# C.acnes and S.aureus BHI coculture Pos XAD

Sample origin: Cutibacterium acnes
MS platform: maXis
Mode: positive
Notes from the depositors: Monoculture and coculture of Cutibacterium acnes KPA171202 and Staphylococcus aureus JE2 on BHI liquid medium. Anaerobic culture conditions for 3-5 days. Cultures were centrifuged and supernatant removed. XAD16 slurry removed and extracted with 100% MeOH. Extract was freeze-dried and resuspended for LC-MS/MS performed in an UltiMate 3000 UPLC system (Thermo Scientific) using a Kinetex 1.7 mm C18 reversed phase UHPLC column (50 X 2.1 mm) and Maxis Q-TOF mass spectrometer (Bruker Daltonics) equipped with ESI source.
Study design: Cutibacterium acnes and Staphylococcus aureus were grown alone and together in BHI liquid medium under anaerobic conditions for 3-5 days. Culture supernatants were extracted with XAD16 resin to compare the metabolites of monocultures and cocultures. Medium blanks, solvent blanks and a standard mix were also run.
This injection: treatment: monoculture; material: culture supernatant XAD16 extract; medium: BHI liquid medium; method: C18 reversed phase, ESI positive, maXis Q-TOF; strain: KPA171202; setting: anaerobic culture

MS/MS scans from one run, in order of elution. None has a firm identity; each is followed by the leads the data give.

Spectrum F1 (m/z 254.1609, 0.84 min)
strong (>30%): 110.0730 156.0776 [C6H10N3O2+] 231.1240
medium (5-30%): 129.1032 [C6H13N2O+] 176.1193 [C10H14N3+] 183.1497 [C10H19N2O+] 195.1122 221.1406 232.1249 249.1339
Annotation: Ion formula probably C11H20N5O2+. The call may need more than this one scan. Confidence 0.58.
Candidates for C11H19N5O2 [M+H]+, with the chance of each: Verpacamide A, NC(N)=NCCCC1NC(=O)C2CCCN2C1=O (33%) | not listed (67%)

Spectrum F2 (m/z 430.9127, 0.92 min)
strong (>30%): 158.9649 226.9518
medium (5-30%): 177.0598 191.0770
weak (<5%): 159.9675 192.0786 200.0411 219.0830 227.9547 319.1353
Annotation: Probably not a sample metabolite as such: salt cluster ion, C6O6F9Na4+. Confidence 0.95.

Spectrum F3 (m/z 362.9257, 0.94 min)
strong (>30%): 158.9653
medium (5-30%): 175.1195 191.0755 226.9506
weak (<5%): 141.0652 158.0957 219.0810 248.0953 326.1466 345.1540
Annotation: Probably not a sample metabolite as such: salt cluster ion, C5HO6F6Na4+. Confidence 0.96.
